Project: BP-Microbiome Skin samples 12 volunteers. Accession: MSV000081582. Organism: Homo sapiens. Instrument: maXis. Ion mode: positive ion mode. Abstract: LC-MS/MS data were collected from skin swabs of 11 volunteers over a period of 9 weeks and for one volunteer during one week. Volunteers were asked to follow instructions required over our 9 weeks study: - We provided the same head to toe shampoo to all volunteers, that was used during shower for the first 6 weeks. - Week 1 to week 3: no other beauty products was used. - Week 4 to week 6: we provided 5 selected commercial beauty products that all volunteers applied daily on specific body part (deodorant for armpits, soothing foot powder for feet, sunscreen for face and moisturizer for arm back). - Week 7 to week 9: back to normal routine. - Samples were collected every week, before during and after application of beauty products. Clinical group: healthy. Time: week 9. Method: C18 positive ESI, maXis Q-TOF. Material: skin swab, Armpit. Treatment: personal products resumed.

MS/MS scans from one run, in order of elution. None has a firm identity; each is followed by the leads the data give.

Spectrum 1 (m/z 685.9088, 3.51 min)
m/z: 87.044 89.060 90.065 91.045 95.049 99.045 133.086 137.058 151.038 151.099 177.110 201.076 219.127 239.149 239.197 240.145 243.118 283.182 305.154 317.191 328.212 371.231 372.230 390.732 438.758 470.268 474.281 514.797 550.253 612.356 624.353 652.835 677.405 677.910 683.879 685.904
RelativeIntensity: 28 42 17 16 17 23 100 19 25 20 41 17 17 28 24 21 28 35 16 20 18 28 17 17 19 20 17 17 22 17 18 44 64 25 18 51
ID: By mass alone: 99.045 C5H7O2+, 89.060 C4H9O2+, 87.044 C4H7O2+. No confident formula. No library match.

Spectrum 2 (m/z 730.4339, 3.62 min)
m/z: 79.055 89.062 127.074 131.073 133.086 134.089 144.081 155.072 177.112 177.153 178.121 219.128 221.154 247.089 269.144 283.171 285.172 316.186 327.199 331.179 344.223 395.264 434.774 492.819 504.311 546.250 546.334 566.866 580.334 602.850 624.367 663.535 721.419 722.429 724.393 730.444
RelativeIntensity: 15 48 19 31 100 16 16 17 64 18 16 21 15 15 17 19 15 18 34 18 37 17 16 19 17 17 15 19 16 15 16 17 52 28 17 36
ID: By mass alone: 144.081 C10H10N+, 79.055 C6H7+. No confident formula. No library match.

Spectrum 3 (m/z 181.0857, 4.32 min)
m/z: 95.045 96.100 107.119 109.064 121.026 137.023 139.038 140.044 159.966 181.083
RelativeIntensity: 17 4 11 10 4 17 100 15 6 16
label: - - - [C7H9O+ (C3H4O2 lost)] - [C7H5O3+ (C3H8 lost)] [C7H7O3+ (C3H6 lost)] - - -
ID: Ion C10H13O3+, likely [M+H]+ of C10H12O3; structure open. A better scan would help confirm this. (p = 0.92).
Ranked candidates for C10H12O3 [M+H]+: Propylparaben, CCCOC(=O)c1ccc(O)cc1 (0.33); Isopropylparaben, CC(C)OC(=O)c1ccc(O)cc1 (0.24); 4-Propoxybenzoic acid, CCCOc1ccc(C(=O)O)cc1 (0.05); 4-Isopropoxybenzoic acid, CC(C)Oc1ccc(C(=O)O)cc1 (0.04); something else (0.34)

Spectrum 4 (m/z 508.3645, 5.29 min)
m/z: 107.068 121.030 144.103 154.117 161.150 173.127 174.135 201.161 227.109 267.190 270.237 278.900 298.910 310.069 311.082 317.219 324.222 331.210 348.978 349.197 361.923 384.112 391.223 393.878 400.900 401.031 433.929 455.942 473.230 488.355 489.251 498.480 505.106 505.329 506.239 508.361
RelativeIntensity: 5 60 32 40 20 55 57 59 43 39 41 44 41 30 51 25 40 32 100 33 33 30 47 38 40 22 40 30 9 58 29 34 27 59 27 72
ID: Precursor loses HF to 488.355. By mass alone: 144.103 C7H14NO2+. No confident formula. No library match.

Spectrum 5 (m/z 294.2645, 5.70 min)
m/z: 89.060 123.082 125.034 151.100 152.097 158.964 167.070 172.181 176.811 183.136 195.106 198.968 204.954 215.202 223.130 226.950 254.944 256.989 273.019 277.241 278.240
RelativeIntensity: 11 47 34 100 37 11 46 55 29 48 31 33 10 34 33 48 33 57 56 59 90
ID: By mass alone: 172.181 C9H22N3+, 89.060 C4H9O2+. No confident formula. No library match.

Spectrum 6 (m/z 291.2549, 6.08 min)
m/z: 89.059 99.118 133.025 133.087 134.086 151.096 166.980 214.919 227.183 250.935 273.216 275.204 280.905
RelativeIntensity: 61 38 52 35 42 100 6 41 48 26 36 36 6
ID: By mass alone: 99.118 C7H15+, 89.059 C4H9O2+. No confident formula. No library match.

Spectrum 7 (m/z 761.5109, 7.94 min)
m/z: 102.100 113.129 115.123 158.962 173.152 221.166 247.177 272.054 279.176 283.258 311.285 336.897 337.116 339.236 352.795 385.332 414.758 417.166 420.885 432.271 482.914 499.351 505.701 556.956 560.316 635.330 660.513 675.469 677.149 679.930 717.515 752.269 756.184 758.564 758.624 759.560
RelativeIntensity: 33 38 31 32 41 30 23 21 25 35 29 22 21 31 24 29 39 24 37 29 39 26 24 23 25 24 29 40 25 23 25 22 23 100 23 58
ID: Precursor loses CO2 to 717.515. By mass alone: 115.123 C6H15N2+. No confident formula. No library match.

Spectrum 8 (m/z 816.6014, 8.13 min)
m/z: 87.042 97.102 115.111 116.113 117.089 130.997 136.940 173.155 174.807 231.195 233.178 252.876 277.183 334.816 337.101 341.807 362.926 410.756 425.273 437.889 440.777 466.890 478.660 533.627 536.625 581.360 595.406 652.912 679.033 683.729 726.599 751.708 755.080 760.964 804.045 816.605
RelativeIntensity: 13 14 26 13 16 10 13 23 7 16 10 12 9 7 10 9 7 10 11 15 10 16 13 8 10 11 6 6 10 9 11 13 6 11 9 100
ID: By mass alone: 173.155 C10H21O2+, 97.102 C7H13+. No confident formula. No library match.

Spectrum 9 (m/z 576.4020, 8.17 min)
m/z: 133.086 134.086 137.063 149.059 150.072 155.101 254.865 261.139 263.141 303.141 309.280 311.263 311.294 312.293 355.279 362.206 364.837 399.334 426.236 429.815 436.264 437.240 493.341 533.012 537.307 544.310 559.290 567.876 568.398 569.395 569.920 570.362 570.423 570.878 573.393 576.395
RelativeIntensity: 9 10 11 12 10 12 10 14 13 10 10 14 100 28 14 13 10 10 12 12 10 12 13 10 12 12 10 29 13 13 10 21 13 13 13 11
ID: Formula candidates: C30H59NO7P+ (49% of fragment height). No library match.

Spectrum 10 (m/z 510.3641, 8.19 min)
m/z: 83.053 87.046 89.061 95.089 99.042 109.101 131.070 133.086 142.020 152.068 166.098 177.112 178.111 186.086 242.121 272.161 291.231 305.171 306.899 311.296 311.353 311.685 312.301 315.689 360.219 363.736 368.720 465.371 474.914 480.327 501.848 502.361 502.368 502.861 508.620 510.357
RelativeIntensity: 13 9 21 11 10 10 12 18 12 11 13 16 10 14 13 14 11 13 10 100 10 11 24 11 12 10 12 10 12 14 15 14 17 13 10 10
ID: Tentative composition C25H52NO9+. The call may need more than this one scan.

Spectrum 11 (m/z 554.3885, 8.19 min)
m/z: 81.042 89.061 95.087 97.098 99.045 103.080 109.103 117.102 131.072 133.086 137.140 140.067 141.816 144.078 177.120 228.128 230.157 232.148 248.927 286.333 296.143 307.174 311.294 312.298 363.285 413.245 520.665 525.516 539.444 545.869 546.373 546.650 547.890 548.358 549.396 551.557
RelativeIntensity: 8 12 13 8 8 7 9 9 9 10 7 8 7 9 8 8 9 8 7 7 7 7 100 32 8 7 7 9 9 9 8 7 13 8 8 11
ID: By mass alone: 117.102 C5H13N2O+, 95.087 C7H11+, 89.061 C4H9O2+. No confident formula. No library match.

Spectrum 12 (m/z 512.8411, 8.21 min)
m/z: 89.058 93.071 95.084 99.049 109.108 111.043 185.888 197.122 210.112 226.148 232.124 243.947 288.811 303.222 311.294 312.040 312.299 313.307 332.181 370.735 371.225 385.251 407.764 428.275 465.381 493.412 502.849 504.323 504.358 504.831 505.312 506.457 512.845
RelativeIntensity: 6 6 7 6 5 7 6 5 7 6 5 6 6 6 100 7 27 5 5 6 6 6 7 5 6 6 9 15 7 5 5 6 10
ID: By mass alone: 93.071 C7H9+, 89.058 C4H9O2+. No confident formula. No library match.

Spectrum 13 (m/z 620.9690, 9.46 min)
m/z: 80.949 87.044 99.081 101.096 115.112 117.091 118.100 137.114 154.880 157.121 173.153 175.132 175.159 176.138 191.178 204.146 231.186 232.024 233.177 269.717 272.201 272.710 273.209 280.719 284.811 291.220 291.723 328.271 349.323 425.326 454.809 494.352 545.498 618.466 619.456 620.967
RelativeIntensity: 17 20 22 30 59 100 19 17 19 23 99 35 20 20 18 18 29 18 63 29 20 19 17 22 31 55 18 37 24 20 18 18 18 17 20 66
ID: By mass alone: 87.044 C4H7O2+. No confident formula. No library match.
